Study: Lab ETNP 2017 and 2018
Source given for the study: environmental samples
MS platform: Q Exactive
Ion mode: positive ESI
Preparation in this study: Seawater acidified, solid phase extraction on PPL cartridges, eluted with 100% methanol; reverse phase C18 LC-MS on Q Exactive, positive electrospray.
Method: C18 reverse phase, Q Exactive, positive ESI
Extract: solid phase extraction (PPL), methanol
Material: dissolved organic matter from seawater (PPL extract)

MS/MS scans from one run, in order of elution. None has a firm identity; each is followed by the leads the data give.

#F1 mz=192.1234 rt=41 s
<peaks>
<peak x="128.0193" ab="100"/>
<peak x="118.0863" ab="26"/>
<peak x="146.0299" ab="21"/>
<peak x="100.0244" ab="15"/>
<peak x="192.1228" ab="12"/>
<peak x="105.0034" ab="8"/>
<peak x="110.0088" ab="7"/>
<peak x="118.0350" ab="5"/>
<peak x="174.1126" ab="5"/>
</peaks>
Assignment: Tentative composition C8H18NO4+. Much of the strong signal is not assigned to this ion.

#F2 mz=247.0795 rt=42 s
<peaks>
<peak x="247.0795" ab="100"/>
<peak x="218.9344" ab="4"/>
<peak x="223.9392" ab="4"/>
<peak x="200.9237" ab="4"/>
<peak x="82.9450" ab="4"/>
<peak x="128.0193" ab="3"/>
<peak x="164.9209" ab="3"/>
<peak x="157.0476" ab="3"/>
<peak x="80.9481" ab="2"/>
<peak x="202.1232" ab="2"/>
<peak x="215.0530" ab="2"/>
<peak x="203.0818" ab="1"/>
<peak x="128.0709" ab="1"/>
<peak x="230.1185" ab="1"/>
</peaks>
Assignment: Tentative composition C8H16NaO7+. This scan alone may not settle the call.

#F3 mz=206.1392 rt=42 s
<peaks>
<peak x="132.1020" ab="100" ann="C6H14NO2+"/>
<peak x="206.1387" ab="98" ann="precursor"/>
<peak x="164.9207" ab="71"/>
<peak x="88.0758" ab="63" ann="C4H10NO+"/>
<peak x="126.0914" ab="39" ann="C7H12NO+"/>
<peak x="118.0863" ab="27" ann="C5H12NO2+"/>
<peak x="113.0597" ab="22" ann="C6H9O2+"/>
<peak x="114.0914" ab="15" ann="C6H12NO+"/>
<peak x="188.1283" ab="14" ann="C9H18NO3+"/>
<peak x="100.0759" ab="10" ann="C5H10NO+"/>
<peak x="112.0756" ab="9" ann="C6H10NO+"/>
<peak x="99.0439" ab="6" ann="C5H7O2+"/>
<peak x="174.1131" ab="6" ann="C8H16NO3+"/>
<peak x="128.0702" ab="5" ann="C6H10NO2+"/>
</peaks>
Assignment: Likely formula C9H19NO4 ([M+H]+, ion C9H20NO4+). (p = 0.75)

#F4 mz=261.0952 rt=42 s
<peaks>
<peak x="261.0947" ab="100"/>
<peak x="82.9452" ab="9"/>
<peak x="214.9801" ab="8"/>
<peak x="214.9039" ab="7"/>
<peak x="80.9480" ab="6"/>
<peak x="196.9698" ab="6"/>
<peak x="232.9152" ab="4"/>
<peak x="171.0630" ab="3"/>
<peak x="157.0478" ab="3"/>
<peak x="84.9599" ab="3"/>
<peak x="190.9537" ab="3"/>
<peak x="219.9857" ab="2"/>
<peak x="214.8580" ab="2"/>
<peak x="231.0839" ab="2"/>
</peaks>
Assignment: Losses from the precursor: CH2O to 231.0839.

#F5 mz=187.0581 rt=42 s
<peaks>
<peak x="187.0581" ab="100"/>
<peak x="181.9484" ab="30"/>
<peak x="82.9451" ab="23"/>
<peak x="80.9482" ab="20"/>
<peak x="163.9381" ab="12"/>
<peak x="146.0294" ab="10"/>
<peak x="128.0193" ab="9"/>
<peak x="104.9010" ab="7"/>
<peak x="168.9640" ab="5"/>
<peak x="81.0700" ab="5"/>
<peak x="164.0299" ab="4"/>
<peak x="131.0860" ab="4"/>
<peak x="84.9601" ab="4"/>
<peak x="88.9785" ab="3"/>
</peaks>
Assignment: Tentative composition C6H12NaO5+. This scan alone may not settle the call.

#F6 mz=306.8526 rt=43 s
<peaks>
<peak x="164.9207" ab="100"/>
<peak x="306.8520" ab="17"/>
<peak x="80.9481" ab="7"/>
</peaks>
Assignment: Reads as inorganic or metal-containing ion. (p = 0.80)

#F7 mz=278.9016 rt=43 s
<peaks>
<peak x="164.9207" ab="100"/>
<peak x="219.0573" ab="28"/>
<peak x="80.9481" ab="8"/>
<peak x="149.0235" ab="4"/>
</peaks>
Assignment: Reads as inorganic or metal-containing ion. (p = 0.80)

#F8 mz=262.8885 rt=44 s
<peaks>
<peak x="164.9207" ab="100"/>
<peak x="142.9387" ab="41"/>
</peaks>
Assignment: Reads as inorganic or metal-containing ion. (p = 0.80)

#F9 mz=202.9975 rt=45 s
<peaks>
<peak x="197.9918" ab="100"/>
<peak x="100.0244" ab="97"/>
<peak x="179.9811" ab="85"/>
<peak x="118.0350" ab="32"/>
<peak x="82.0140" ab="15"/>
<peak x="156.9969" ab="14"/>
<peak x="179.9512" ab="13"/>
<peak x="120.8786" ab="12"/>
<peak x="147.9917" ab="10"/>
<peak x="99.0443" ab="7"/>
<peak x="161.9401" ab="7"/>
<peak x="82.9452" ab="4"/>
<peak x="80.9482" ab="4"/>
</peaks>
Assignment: Reads as magnesium adduct ion (MgC4H7N2O4S+). (p = 0.50)

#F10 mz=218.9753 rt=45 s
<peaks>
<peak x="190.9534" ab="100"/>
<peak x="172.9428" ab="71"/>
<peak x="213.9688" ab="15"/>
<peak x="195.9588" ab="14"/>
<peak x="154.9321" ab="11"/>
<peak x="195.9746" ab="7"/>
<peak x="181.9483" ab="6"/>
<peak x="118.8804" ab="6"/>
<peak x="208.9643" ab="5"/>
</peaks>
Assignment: Reads as inorganic or metal-containing ion. (p = 0.80)

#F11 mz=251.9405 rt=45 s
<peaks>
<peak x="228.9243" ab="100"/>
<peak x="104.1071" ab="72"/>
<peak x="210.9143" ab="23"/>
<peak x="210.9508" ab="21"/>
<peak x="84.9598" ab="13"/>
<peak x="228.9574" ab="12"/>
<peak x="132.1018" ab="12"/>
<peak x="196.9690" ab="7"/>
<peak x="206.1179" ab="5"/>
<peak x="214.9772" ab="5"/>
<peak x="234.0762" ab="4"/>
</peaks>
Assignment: Reads as inorganic or metal-containing ion. (p = 0.80)

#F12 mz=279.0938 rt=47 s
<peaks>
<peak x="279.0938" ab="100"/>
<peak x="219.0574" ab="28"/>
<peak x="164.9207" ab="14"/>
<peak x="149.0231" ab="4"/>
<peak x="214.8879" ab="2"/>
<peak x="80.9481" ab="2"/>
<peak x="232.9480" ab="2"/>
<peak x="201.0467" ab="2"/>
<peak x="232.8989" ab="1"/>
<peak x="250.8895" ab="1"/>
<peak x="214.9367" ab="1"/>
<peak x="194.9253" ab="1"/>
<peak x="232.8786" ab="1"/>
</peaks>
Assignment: Composition C18H16OP+; not identified further.

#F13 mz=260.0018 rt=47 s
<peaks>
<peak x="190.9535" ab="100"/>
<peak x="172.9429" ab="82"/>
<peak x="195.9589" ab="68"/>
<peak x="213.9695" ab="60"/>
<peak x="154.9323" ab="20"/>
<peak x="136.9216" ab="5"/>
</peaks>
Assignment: Reads as inorganic or metal-containing ion. (p = 0.80)

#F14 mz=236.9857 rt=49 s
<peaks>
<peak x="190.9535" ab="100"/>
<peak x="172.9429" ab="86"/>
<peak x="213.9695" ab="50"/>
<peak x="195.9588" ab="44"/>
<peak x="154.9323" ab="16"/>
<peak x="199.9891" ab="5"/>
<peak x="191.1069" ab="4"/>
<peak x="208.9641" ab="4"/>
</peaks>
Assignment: Reads as inorganic or metal-containing ion. (p = 0.80)

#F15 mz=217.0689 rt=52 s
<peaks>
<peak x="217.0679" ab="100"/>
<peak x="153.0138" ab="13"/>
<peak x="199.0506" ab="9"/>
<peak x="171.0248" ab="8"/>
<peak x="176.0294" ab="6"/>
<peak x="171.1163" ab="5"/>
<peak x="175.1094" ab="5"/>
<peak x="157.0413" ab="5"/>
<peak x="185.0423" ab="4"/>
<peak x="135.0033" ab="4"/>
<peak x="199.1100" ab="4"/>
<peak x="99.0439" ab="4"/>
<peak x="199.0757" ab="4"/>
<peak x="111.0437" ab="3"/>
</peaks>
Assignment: Tentative composition C7H14NaO6+. This scan alone may not settle the call.

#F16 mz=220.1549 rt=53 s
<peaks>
<peak x="220.1547" ab="100" ann="precursor"/>
<peak x="146.1177" ab="43" ann="C7H16NO2+"/>
<peak x="132.1021" ab="23" ann="C6H14NO2+"/>
<peak x="88.0759" ab="21" ann="C4H10NO+"/>
<peak x="102.0915" ab="21" ann="C5H12NO+"/>
<peak x="99.0443" ab="18" ann="C5H7O2+"/>
<peak x="126.0915" ab="18" ann="C7H12NO+"/>
<peak x="127.0752" ab="15" ann="C7H11O2+"/>
<peak x="202.1074" ab="12"/>
<peak x="170.0814" ab="10"/>
<peak x="113.0598" ab="10" ann="C6H9O2+"/>
<peak x="176.0821" ab="9"/>
<peak x="202.1433" ab="9" ann="C10H20NO3+"/>
<peak x="114.0913" ab="9" ann="C6H12NO+"/>
</peaks>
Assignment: Likely formula C10H21NO4 ([M+H]+, ion C10H22NO4+). (p = 0.86)

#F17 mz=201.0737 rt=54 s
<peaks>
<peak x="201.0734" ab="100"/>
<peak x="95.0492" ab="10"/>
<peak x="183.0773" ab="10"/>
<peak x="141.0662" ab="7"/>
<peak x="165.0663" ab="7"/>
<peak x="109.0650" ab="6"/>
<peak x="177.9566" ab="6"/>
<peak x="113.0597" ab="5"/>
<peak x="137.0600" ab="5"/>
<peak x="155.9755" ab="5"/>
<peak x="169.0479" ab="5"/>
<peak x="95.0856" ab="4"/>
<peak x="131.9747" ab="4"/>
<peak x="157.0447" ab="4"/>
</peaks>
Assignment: Tentative composition C7H14NaO5+. The call may need more than this one scan.

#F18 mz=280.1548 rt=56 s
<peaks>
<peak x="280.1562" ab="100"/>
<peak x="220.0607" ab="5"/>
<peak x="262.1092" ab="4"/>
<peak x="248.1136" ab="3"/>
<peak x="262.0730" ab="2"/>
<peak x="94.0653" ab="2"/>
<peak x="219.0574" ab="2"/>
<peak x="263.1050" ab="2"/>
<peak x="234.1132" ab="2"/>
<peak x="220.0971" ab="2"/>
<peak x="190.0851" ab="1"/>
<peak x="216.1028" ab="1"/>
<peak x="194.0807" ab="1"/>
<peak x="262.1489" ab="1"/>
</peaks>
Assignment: Tentative composition C15H22NO4+. This scan alone may not settle the call.

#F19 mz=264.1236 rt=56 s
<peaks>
<peak x="264.1244" ab="100" ann="precursor"/>
<peak x="246.1108" ab="6"/>
<peak x="247.1085" ab="4"/>
<peak x="218.1157" ab="3"/>
<peak x="246.0773" ab="3"/>
<peak x="204.1025" ab="2" ann="C12H14NO2+"/>
<peak x="218.0822" ab="2" ann="C12H12NO3+"/>
<peak x="220.1453" ab="2"/>
<peak x="147.0804" ab="2" ann="C10H11O+"/>
<peak x="178.0862" ab="2" ann="C10H12NO2+"/>
<peak x="174.0909" ab="1" ann="C11H12NO+"/>
<peak x="83.0494" ab="1" ann="C5H7O+"/>
<peak x="181.0865" ab="1" ann="C10H13O3+"/>
<peak x="205.0972" ab="1"/>
</peaks>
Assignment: Composition C14H18NO4+; not identified further. This scan alone may not settle the call. (p = 0.93)

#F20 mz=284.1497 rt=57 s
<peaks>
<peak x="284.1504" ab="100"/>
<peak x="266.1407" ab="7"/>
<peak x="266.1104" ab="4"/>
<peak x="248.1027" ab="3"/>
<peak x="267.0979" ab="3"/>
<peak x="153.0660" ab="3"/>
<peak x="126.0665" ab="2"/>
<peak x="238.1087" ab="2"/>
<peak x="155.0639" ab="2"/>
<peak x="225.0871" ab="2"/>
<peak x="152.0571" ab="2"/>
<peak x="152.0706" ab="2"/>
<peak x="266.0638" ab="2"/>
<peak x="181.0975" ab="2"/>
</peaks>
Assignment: Tentative composition C14H22NO5+. This scan alone may not settle the call.

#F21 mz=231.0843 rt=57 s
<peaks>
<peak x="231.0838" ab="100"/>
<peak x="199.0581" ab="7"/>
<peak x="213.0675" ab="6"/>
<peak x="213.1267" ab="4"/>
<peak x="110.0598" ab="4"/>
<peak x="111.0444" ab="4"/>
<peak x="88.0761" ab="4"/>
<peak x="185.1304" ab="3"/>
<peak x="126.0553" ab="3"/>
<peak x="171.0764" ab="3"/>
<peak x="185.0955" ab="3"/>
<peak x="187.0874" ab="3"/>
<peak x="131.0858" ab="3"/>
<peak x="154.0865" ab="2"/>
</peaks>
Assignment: Composition C8H16NaO6+; not identified further. This scan alone may not settle the call.

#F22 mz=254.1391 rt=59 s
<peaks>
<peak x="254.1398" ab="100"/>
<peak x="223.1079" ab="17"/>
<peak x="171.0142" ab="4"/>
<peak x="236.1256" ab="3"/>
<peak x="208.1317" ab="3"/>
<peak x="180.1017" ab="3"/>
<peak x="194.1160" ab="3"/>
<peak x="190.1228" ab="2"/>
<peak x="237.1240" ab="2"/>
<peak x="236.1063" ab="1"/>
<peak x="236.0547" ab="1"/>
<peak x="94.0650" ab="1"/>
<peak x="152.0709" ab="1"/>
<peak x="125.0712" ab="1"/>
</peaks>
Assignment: Tentative composition C13H20NO4+. This scan alone may not settle the call.

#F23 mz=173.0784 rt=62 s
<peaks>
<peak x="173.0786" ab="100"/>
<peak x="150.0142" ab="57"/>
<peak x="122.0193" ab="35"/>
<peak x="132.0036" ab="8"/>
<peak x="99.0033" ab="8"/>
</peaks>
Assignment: Tentative composition C6H14NaO4+. This scan alone may not settle the call.

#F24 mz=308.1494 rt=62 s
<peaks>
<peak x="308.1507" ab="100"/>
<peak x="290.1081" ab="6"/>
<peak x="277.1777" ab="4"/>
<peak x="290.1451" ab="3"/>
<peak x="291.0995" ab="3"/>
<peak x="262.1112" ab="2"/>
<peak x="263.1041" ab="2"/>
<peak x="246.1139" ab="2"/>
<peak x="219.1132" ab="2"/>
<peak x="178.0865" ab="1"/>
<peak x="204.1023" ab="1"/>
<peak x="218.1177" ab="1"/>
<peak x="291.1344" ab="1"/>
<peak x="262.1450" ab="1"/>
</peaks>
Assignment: Tentative composition C16H22NO5+. This scan alone may not settle the call.

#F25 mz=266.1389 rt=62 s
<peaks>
<peak x="266.1396" ab="100" ann="precursor"/>
<peak x="248.0928" ab="3"/>
<peak x="194.1173" ab="3" ann="C11H16NO2+"/>
<peak x="248.1270" ab="2"/>
<peak x="220.1329" ab="2" ann="C13H18NO2+"/>
<peak x="206.1172" ab="2" ann="C12H16NO2+"/>
<peak x="208.0971" ab="2" ann="C11H14NO3+"/>
<peak x="249.1229" ab="2"/>
<peak x="180.1022" ab="1" ann="C10H14NO2+"/>
<peak x="238.1076" ab="1" ann="C12H16NO4+"/>
<peak x="206.0814" ab="1" ann="C11H12NO3+"/>
<peak x="220.0976" ab="1" ann="C12H14NO3+"/>
<peak x="192.1019" ab="1" ann="C11H14NO2+"/>
<peak x="202.1224" ab="1" ann="C13H16NO+"/>
</peaks>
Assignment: Composition C14H20NO4+; not identified further. (p = 0.99)

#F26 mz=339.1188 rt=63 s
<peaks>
<peak x="339.1194" ab="100" ann="precursor"/>
<peak x="321.1087" ab="45" ann="C15H17N2O6+"/>
<peak x="303.1340" ab="17"/>
<peak x="321.1461" ab="16"/>
<peak x="293.1131" ab="15" ann="C14H17N2O5+"/>
<peak x="275.1023" ab="12" ann="C14H15N2O4+"/>
<peak x="303.0970" ab="12" ann="C15H15N2O5+"/>
<peak x="277.1186" ab="10" ann="C14H17N2O4+"/>
<peak x="322.0953" ab="8"/>
<peak x="275.1387" ab="8"/>
<peak x="124.0757" ab="6" ann="C7H10NO+"/>
<peak x="321.0696" ab="6"/>
<peak x="232.0974" ab="6" ann="C13H14NO3+"/>
<peak x="295.1291" ab="6" ann="C14H19N2O5+"/>
</peaks>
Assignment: Likely formula C15H18N2O7 ([M+H]+, ion C15H19N2O7+). (p = 0.85)

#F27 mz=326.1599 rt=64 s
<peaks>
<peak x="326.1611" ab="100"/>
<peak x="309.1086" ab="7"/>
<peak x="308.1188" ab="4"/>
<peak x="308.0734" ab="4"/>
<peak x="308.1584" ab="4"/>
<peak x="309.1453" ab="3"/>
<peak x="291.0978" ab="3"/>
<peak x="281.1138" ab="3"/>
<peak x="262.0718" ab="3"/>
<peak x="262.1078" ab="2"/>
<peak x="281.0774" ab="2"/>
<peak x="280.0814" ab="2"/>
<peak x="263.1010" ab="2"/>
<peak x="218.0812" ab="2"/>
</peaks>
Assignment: Composition C16H24NO6+; not identified further. This scan alone may not settle the call.

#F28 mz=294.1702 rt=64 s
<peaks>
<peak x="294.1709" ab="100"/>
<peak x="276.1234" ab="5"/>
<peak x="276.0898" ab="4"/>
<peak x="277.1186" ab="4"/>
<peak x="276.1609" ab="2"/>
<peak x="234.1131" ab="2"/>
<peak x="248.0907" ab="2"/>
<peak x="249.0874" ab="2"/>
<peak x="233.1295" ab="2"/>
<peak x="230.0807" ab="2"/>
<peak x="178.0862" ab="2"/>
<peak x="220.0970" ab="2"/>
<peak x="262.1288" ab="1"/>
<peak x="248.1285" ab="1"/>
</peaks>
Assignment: Tentative composition C16H24NO4+. This scan alone may not settle the call.

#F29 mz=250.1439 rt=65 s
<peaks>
<peak x="250.1442" ab="100" ann="precursor"/>
<peak x="232.0965" ab="9"/>
<peak x="204.1014" ab="9" ann="C12H14NO2+"/>
<peak x="232.1322" ab="4"/>
<peak x="206.1167" ab="3"/>
<peak x="190.0854" ab="2" ann="C11H12NO2+"/>
<peak x="188.1072" ab="2" ann="C12H14NO+"/>
<peak x="186.0918" ab="2" ann="C12H12NO+"/>
<peak x="162.0918" ab="2" ann="C10H12NO+"/>
<peak x="146.0962" ab="1" ann="C10H12N+"/>
<peak x="233.0936" ab="1"/>
<peak x="192.1019" ab="1" ann="C11H14NO2+"/>
<peak x="214.0869" ab="1"/>
<peak x="158.0964" ab="1" ann="C11H12N+"/>
</peaks>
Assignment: Composition C14H20NO3+; not identified further. (p = 1.00)
